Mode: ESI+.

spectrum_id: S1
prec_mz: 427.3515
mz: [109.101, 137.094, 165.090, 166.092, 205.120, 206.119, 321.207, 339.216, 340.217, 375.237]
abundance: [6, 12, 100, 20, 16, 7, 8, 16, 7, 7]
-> C29H47O2+; most likely C29H46O2 as [M+H]+. No structure assigned. This scan alone may not settle the call. (p = 0.74). It comes off at 633 s.
Peak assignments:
205.120 C13H17O2+
165.090 C10H13O2+
109.101 C8H13+

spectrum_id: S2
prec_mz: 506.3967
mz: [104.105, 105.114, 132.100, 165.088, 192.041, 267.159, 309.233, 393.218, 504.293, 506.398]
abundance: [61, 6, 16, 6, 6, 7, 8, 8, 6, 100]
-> Tentative composition C27H57NO5P+. (p = 0.53). It comes off at 554 s.
Peak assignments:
506.398 C27H57NO5P+ precursor
192.041 C6H11NO4P+
104.105 C5H14NO+

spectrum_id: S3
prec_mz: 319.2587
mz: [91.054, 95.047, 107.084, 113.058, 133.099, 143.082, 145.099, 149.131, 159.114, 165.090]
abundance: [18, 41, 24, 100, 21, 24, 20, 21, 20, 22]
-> No confident formula. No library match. It comes off at 627 s.

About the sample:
Species: Homo sapiens
Acquired on: maXis
Study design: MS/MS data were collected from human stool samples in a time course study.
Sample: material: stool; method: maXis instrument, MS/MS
Project: Human Stool Study from Human Stool
Accession: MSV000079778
